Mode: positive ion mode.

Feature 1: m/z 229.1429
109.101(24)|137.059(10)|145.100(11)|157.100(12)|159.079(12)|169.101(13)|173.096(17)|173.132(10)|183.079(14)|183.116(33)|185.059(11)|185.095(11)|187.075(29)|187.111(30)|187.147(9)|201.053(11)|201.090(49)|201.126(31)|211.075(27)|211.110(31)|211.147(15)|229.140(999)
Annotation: By mass alone: 109.101 C8H13+. Formula: undetermined. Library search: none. Eluted at 6.0 min.

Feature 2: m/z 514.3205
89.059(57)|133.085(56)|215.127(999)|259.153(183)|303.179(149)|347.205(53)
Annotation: Ion C23H48NO11+, likely [M+NH4]+ of C23H44O11; structure open. Confidence 0.88. Eluted at 5.8 min.
Annotated peaks: 259.153 C13H23O5+ | 215.127 C11H19O4+ | 133.085 C6H13O3+ | 89.059 C4H9O2+
Ranked candidates for C23H44O11 [M+NH4]+: O=C(O)CCCCCCCC(=O)OCCOCCOCCOCCOCCOCCOCCO (in silico) 0.15 | O=C(CCCCCCCC(=O)OCCOCCOCCOCCO)OCCOCCOCCO (in silico) 0.07 | not listed 0.78

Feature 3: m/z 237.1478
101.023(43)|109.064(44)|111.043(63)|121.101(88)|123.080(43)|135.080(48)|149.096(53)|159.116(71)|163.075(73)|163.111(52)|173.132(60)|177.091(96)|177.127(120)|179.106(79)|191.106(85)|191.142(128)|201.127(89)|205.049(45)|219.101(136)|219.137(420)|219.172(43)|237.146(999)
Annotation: Ion C14H21O3+, likely [M+H]+ of C14H20O3; structure open. Confidence 0.89. Eluted at 6.1 min.
Annotated peaks: 237.146 precursor | 219.137 C14H19O2+ (loss of H2O) | 201.127 C14H17O+ (loss of 2 H2O) | 191.142 C13H19O+ (loss of CH2O2) | 191.106 C12H15O2+ (loss of C2H6O) | 179.106 C11H15O2+ (loss of C3H6O) | 177.127 C12H17O+ (loss of C2H4O2) | 177.091 C11H13O2+ (loss of C3H8O) | 173.132 C13H17+ (loss of CH2O2 + H2O) | 163.111 C11H15O+ (loss of C3H6O2) | 163.075 C10H11O2+ (loss of C4H10O) | 159.116 C12H15+ (loss of C2H6O3) | 149.096 C10H13O+ (loss of C4H8O2) | 135.080 C9H11O+ | 123.080 C8H11O+ | 121.101 C9H13+ | 111.043 C6H7O2+ | 109.064 C7H9O+ | 101.023 C4H5O3+

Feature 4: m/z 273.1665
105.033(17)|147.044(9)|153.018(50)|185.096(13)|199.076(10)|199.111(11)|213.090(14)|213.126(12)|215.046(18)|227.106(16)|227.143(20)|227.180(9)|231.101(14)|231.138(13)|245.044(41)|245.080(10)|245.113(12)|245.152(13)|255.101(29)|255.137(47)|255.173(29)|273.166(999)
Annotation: The ion is C12H26NaO5+. This ion alone may not settle the call. Eluted at 6.4 min.

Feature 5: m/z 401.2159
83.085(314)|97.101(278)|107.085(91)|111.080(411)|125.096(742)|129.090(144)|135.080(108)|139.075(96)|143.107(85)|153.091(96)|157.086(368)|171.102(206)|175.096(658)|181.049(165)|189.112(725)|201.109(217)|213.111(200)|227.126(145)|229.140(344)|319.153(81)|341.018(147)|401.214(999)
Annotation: The ion is C20H33O8+. This scan alone may not settle the call. Confidence 0.97. Eluted at 6.4 min.
Annotated peaks: 401.214 precursor | 319.153 C18H23O5+ (loss of C2H10O3) | 227.126 C12H19O4+ | 213.111 C11H17O4+ | 189.112 C9H17O4+ | 181.049 C9H9O4+ | 175.096 C8H15O4+ | 171.102 C9H15O3+ | 157.086 C8H13O3+ | 153.091 C9H13O2+ | 143.107 C8H15O2+ | 139.075 C8H11O2+ | 135.080 C9H11O+ | 129.090 C7H13O2+ | 125.096 C8H13O+ | 111.080 C7H11O+ | 107.085 C8H11+ | 97.101 C7H13+ | 83.085 C6H11+

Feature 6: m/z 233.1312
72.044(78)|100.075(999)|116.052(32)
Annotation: Tentative composition C18H17+. May be an in-source fragment. Much of the strong signal is not assigned to this ion. Eluted at 6.4 min.

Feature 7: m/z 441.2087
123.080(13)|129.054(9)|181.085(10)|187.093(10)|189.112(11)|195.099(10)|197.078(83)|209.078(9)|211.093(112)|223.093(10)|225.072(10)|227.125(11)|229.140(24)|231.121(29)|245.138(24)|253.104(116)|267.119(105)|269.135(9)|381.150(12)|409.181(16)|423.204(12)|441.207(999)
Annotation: Tentative composition C20H34NaO9+. Eluted at 6.4 min.
Annotated peaks: 441.207 precursor | 409.181 C19H30NaO8+ (loss of CH4O) | 381.150 C17H26NaO8+ (loss of C3H8O) | 269.135 C12H22NaO5+ | 267.119 C12H20NaO5+ | 253.104 C11H18NaO5+ | 245.138 C12H21O5+ | 231.121 C11H19O5+ | 229.140 C10H22NaO4+ | 227.125 C10H20NaO4+ | 225.072 C9H14NaO5+ | 223.093 C10H16NaO4+ | 211.093 C9H16NaO4+ | 209.078 C9H14NaO4+ | 197.078 C8H14NaO4+ | 195.099 C9H16NaO3+ | 189.112 C9H17O4+ | 187.093 C7H16NaO4+ | 181.085 C10H13O3+ | 129.054 C6H9O3+ | 123.080 C8H11O+

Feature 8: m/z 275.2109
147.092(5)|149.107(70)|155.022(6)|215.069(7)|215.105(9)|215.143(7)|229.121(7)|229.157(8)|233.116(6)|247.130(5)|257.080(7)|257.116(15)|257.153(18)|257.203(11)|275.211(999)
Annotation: Ion C17H27N2O+, likely [M+H]+ of C17H26N2O; structure open. Confidence 0.76. Eluted at 6.0 min.
Annotated peaks: 275.211 precursor | 229.157 C16H21O+ (loss of CH6N2) | 215.143 C15H19O+ (loss of C2H8N2) | 149.107 C9H13N2+ | 147.092 C9H11N2+
Ranked candidates for C17H26N2O [M+H]+: N-Octanoylnornicotine, CCCCCCCC(=O)N1CCCC1c1cccnc1 0.11 | 6-methyl-1-[(2S)-2-pyridin-3-ylpyrrolidin-1-yl]heptan-1-one, CC(C)CCCCC(=O)N1CCCC1c1cccnc1 0.05 | not listed 0.84

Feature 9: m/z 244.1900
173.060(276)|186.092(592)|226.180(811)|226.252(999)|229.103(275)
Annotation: Tentative composition C13H26NO3+. Eluted at 6.4 min.

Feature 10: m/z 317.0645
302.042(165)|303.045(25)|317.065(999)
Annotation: The ion is C16H13O7+. Class: Flavonoids. Confidence 1.00. Eluted at 5.8 min.
Annotated peaks: 317.065 precursor | 302.042 C15H10O7+•

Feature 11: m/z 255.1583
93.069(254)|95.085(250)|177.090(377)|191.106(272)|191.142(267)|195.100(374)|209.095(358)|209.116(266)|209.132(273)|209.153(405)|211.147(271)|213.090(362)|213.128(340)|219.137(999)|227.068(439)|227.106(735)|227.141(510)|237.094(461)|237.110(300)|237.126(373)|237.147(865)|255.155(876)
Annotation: Ion C14H23O4+, likely [M+H]+ of C14H22O4; structure open. Confidence 0.79. Eluted at 6.1 min.
Annotated peaks: 255.155 precursor | 237.147 C14H21O3+ (loss of H2O) | 219.137 C14H19O2+ (loss of 2 H2O) | 209.153 C13H21O2+ (loss of CH2O2) | 209.116 C12H17O3+ (loss of C2H6O) | 195.100 C11H15O3+ (loss of C3H8O) | 191.142 C13H19O+ (loss of CH2O2 + H2O) | 191.106 C12H15O2+ (loss of C2H8O2) | 177.090 C11H13O2+ (loss of C3H10O2) | 95.085 C7H11+ | 93.069 C7H9+

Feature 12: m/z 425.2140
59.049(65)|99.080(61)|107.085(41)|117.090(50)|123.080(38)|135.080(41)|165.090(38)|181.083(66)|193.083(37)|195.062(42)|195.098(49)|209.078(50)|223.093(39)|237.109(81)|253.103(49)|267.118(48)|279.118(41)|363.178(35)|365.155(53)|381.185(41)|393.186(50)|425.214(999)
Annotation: Ion C20H34NaO8+, likely [M+Na]+ of C20H34O8; structure open. This scan alone may not settle the call. Confidence 0.75. Eluted at 6.7 min.
Annotated peaks: 425.214 precursor | 365.155 C17H26NaO7+ (loss of C3H8O) | 267.118 C12H20NaO5+ | 253.103 C11H18NaO5+ | 237.109 C11H18NaO4+ | 223.093 C10H16NaO4+ | 209.078 C9H14NaO4+ | 195.098 C9H16NaO3+ | 195.062 C8H12NaO4+ | 193.083 C9H14NaO3+ | 181.083 C8H14NaO3+ | 165.090 C10H13O2+ | 135.080 C9H11O+ | 123.080 C8H11O+ | 117.090 C6H13O2+ | 107.085 C8H11+ | 99.080 C6H11O+ | 59.049 C3H7O+

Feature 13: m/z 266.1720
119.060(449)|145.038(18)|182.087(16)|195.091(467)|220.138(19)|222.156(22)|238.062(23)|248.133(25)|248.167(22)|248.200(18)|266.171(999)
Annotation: The ion is C13H25NNaO3+. This ion alone may not settle the call. Eluted at 6.4 min.

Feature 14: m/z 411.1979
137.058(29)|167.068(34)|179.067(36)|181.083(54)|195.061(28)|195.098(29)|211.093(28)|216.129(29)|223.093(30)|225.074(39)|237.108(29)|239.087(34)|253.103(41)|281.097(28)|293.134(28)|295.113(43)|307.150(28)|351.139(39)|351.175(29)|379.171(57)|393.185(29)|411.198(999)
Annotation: Tentative composition C19H32NaO8+. This scan alone may not settle the call. Confidence 0.75. Eluted at 6.3 min.
Annotated peaks: 411.198 precursor | 379.171 C18H28NaO7+ (loss of CH4O) | 307.150 C15H24NaO5+ | 295.113 C13H20NaO6+ | 293.134 C14H22NaO5+ | 253.103 C11H18NaO5+ | 239.087 C10H16NaO5+ | 237.108 C11H18NaO4+ | 223.093 C10H16NaO4+ | 211.093 C9H16NaO4+ | 195.098 C9H16NaO3+ | 195.061 C8H12NaO4+ | 181.083 C8H14NaO3+ | 179.067 C8H12NaO3+

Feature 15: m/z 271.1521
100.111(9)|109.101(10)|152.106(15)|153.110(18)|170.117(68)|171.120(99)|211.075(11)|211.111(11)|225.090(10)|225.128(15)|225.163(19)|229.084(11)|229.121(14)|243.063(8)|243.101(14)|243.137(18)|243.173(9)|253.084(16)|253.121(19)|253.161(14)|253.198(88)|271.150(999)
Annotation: By mass alone: 152.106 C9H14NO+, 109.101 C8H13+, 100.111 C6H14N+. Formula: undetermined. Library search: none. Eluted at 6.6 min.

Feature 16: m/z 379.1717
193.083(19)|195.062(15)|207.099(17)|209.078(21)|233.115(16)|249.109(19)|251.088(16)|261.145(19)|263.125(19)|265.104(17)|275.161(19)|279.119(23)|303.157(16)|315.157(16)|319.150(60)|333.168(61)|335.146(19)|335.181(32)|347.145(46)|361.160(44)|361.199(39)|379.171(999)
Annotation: Tentative composition C18H28NaO7+. Confidence 0.59. Eluted at 6.1 min.
Annotated peaks: 379.171 precursor | 361.160 C18H26NaO6+ (loss of H2O) | 347.145 C17H24NaO6+ (loss of CH4O) | 335.181 C17H28NaO5+ (loss of CO2) | 319.150 C16H24NaO5+ (loss of C2H4O2) | 279.119 C13H20NaO5+ | 275.161 C15H24NaO3+ | 265.104 C12H18NaO5+ | 263.125 C13H20NaO4+ | 261.145 C14H22NaO3+ | 251.088 C11H16NaO5+ | 249.109 C12H18NaO4+ | 209.078 C9H14NaO4+ | 207.099 C10H16NaO3+ | 195.062 C8H12NaO4+ | 193.083 C9H14NaO3+

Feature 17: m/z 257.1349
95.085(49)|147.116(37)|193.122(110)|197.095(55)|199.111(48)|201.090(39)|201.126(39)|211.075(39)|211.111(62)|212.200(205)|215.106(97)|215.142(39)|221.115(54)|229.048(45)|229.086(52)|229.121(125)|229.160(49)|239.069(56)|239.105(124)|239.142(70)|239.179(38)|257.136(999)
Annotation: The ion is C11H22NaO5+. This ion alone may not settle the call. Eluted at 6.2 min.

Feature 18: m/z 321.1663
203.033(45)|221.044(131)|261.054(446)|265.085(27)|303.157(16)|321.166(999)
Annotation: Tentative composition C16H26NaO5+. This scan alone may not settle the call. Eluted at 6.2 min.

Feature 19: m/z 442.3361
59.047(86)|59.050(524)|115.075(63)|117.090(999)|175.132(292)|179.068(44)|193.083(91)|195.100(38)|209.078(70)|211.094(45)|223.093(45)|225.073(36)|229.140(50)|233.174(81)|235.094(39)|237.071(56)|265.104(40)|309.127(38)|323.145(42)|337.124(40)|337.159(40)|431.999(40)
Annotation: [M+NH4]+ of C21H44O8, probably PPG (7), CC(O)COC(C)COC(C)COC(C)COC(C)COC(C)COC(C)CO. This scan alone may not settle the call. Confidence 0.72. Eluted at 6.5 min.
Annotated peaks: 233.174 C12H25O4+ | 175.132 C9H19O3+ | 117.090 C6H13O2+ | 115.075 C6H11O2+ | 59.050 C3H7O+
Ranked candidates for C21H44O8 [M+NH4]+: PPG (7), CC(O)COC(C)COC(C)COC(C)COC(C)COC(C)COC(C)CO 0.72 | not listed 0.28

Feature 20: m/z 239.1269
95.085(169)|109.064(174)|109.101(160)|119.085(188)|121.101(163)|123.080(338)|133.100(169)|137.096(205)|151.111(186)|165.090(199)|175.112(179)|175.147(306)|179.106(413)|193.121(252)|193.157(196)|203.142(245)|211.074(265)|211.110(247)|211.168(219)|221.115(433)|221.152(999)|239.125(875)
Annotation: Ion C13H19O4+, likely [M+H]+ of C13H18O4; structure open. Confidence 0.91. Eluted at 6.7 min.
Annotated peaks: 239.125 precursor | 193.121 C12H17O2+ (loss of CH2O2) | 179.106 C11H15O2+ (loss of C2H4O2) | 175.112 C12H15O+ (loss of CH2O2 + H2O) | 165.090 C10H13O2+ (loss of C3H6O2) | 151.111 C10H15O+ (loss of C3H4O3) | 137.096 C9H13O+ | 133.100 C10H13+ | 123.080 C8H11O+ | 121.101 C9H13+ | 119.085 C9H11+ | 109.101 C8H13+ | 109.064 C7H9O+ | 95.085 C7H11+

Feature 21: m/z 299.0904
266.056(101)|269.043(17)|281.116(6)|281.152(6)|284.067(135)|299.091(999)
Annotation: [M+H]+ of C17H14O5; probably 5-hydroxy-6,7-dimethoxyflavone, COc1cc2oc(-c3ccccc3)cc(=O)c2c(O)c1OC or a near isomer. Confidence 0.72. Eluted at 6.8 min.
Annotated peaks: 299.091 precursor | 284.067 C16H12O5+• | 269.043 C15H9O5+ (loss of C2H6) | 266.056 C16H10O4+•
Ranked candidates for C17H14O5 [M+H]+: 5-hydroxy-6,7-dimethoxyflavone, COc1cc2oc(-c3ccccc3)cc(=O)c2c(O)c1OC 0.27 | not listed 0.73

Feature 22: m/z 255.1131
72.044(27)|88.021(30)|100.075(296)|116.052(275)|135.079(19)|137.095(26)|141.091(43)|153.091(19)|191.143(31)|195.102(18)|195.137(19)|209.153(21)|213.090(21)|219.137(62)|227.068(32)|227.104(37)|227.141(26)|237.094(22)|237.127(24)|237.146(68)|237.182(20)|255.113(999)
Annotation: Precursor loses HCl to 219.137. By mass alone: 153.091 C9H13O2+, 141.091 C8H13O2+, 137.095 C9H13O+, 100.075 C5H10NO+, 72.044 C3H6NO+. Formula: undetermined. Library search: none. Eluted at 6.5 min.

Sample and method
Source given for the study: environmental samples
Instrument: LTQ Orbitrap Elite
Sample metadata: material: sea spray aerosol on filter
Title: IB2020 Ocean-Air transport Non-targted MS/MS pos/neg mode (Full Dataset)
